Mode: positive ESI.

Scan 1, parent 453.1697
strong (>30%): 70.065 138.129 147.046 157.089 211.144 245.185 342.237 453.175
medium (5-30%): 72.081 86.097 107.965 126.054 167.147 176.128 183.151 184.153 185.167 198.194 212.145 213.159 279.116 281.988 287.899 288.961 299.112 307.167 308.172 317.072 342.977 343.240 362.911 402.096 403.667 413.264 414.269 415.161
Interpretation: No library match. No formula scored well. Small ions: 86.097 C5H12N+, 72.081 C4H10N+, 70.065 C4H8N+. Possible markers: 86.097 (leucine or isoleucine immonium), 70.065 (proline immonium). Retention 13.9 min.

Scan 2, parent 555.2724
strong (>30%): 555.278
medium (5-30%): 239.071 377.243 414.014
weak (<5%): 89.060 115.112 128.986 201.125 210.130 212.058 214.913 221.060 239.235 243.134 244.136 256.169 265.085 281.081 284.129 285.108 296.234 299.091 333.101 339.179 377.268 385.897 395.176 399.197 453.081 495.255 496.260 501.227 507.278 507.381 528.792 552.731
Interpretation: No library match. No formula scored well. Losses from the precursor: C2H4O2 to 495.255. Small ions: 115.112 C7H15O+, 89.060 C4H9O2+. Retention 15.0 min.

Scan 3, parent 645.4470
strong (>30%): 201.125 319.234 [C14H31N4O4+] 327.230 645.453 [precursor]
medium (5-30%): 84.080 [C5H10N+] 107.967 166.086 [C9H12NO2+] 192.114 228.191 310.222 [C14H32NO6+] 328.231 401.239 [C18H33N4O6+] 402.243 445.337 [C22H45N4O5+] 460.075 486.750 496.037 528.350 [C26H48N4O7+•] 528.731
weak (<5%): 100.037 119.116 154.084 165.104 166.103 184.117 237.127 [C17H17O+] 373.057 384.158 446.337 458.179 476.024 516.815 527.351 566.131 577.256 586.790
Interpretation: C31H61N6O8+; most likely C31H60N6O8 as [M+H]+. No structure assigned. Likely class: Fatty Acyls. Retention 15.1 min.
Candidates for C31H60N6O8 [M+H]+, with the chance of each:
- 8% CC(C)CCCCC(=O)N(O)CCCCCNC(=O)CCC(=O)N(O)CCCCCNC(=O)CCC(=O)N(O)CCCCCN (in silico)
- 4% CCCCCCCC(=O)N(O)CCCCCNC(=O)CCC(=O)N(O)CCCCCNC(=O)CCC(=O)N(O)CCCCCN (in silico)
- 88% none of these

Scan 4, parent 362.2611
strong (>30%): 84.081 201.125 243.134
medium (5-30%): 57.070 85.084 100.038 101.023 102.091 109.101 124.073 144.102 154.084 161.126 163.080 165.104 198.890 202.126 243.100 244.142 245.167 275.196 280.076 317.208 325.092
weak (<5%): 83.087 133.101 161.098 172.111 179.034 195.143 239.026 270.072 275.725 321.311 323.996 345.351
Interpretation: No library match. No formula scored well. Small ions: 109.101 C8H13+, 101.023 C4H5O3+, 84.081 C5H10N+, 57.070 C4H9+. Possible markers: 84.081 (lysine or pipecolate immonium). Retention 15.2 min.

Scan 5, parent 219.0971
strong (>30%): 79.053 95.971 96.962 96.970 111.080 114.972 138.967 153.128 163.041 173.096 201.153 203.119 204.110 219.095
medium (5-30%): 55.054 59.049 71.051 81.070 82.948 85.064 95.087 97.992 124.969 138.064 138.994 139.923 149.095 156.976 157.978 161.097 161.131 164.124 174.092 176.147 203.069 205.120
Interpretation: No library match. No formula scored well. Small ions: 59.049 C3H7O+, 55.054 C4H7+. Retention 15.6 min.

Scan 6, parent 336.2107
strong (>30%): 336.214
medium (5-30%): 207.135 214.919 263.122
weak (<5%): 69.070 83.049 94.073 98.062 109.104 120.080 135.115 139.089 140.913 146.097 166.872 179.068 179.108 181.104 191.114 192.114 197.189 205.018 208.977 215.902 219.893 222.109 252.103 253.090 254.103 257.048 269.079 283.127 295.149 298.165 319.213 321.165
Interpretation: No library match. No formula scored well. Small ions: 146.097 C10H12N+, 120.080 C8H10N+, 69.070 C5H9+. Possible markers: 120.080 (phenylalanine immonium). Retention 15.6 min.

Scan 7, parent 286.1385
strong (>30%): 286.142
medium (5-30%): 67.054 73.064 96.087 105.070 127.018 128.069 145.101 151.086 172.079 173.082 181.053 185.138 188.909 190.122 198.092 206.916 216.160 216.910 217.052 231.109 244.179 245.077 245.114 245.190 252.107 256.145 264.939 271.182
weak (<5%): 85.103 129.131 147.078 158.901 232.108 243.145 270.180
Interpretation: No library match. No formula scored well. Losses from the precursor: 3 H2O to 232.108. Small ions: 145.101 C11H13+, 105.070 C8H9+, 67.054 C5H7+. Retention 16.9 min.

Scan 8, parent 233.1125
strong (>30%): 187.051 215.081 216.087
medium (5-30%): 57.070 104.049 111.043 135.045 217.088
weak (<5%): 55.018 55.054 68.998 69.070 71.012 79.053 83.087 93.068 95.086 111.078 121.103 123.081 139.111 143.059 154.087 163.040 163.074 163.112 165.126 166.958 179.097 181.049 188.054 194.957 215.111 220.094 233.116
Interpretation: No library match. No formula scored well. Small ions: 57.070 C4H9+. Retention 17.2 min.

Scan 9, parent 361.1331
strong (>30%): 186.017 [C8H5NNaO3+ (C8H17NO3 lost)] 198.111 [C8H17NNaO3+ (C8H5NO3 lost)]
medium (5-30%): 187.019 199.114 361.138 [precursor]
weak (<5%): 81.070 84.041 85.065 [C5H9O+] 154.084 158.019 186.154 188.021 199.215 235.028 237.015 261.105 317.116 321.179 321.315 322.320 333.140 345.222
Interpretation: Best ion formula, uncertain: C16H22N2NaO6+. This ion alone may not settle the call. Retention 17.8 min.

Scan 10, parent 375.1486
strong (>30%): 198.112 200.032 [C9H7NNaO3+ (C8H17NO3 lost)]
medium (5-30%): 71.086 [C5H11+] 84.079 107.083 146.060 [C9H8NO+] 199.114 201.036 231.215 239.027 [C7H8N2NaO6+ (C10H16 lost)] 256.105 369.256 375.150 [precursor]
weak (<5%): 56.051 105.031 [C5H6NaO+] 118.066 [C8H8N+] 119.008 120.043 140.069 147.102 159.080 186.092 196.858 200.117 223.211 252.107 273.194 274.149 310.886 335.333 336.334 348.219
Interpretation: C17H24N2NaO6+; most likely C17H24N2O6 as [M+Na]+. No structure assigned. This ion alone may not settle the call. Retention 17.9 min.

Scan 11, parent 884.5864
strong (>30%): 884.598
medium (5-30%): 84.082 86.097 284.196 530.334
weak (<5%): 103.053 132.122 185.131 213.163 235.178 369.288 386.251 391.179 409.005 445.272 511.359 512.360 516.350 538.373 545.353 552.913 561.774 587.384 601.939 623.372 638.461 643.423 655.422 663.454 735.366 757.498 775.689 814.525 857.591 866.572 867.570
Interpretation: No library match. No formula scored well. Losses from the precursor: NH3 to 867.570. Small ions: 86.097 C5H12N+, 84.082 C5H10N+. Possible markers: 86.097 (leucine or isoleucine immonium), 84.082 (lysine or pipecolate immonium). Retention 18.2 min.

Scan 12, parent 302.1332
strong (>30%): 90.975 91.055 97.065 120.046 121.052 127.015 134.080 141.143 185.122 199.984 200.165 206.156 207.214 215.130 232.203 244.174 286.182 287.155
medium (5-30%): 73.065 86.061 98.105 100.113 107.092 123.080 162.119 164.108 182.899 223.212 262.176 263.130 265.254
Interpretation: Ion formula C15H21NNaO4+; adduct and structure open. This ion alone may not settle the call. Much of the strong signal is not assigned to this ion. Retention 18.4 min.

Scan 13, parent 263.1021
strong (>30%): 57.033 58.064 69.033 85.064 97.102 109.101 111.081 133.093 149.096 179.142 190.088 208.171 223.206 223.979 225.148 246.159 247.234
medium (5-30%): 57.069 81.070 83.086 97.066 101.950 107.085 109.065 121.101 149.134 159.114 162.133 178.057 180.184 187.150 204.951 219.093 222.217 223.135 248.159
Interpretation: Best ion formula, uncertain: C16H16NaO2+. A better scan would help confirm this. Much of the strong signal is not assigned to this ion. Retention 18.7 min.

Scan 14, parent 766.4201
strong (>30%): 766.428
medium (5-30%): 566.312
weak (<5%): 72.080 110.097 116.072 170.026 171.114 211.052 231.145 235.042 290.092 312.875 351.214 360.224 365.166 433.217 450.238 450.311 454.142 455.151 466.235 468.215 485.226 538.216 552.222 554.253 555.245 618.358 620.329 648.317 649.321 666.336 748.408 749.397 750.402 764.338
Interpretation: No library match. No formula scored well. Small ions: 110.097 C7H12N+, 72.080 C4H10N+. Retention 18.8 min.

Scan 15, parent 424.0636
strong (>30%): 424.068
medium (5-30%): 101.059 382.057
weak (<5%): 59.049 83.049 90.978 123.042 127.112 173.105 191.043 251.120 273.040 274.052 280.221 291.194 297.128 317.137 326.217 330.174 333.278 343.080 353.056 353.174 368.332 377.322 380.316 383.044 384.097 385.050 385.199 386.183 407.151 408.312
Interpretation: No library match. No formula scored well. Losses from the precursor: C2H2O to 382.057. Small ions: 127.112 C8H15O+, 59.049 C3H7O+. Retention 19.7 min.

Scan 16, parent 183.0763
strong (>30%): 98.985 [H4O4P+ (C6H12 lost)]
medium (5-30%): 57.070 [C4H9+ (C2H7O4P lost)] 62.927 80.974 [H2O3P+ (C6H14O lost)] 98.059 127.015 [C2H8O4P+ (C4H8 lost)] 146.110
weak (<5%): 55.935 59.931 70.067 75.055 84.959 85.080 97.970 115.010 118.966 126.125 131.963 138.109 143.072
Interpretation: [M+H]+ of C6H15O4P; a weak lead is Triethyl phosphate, CCOP(=O)(OCC)OCC or something close to it. Likely class: Organic phosphoric acids and derivatives. Retention 19.7 min.
Candidates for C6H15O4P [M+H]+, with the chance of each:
- 38% Triethyl phosphate, CCOP(=O)(OCC)OCC
- 62% none of these

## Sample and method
Organism: Streptomyces sp.
This injection: material: culture broth; strain: CBMAI 2043
Dataset: Endophytic Streptomyces sp. CBMAI 2043
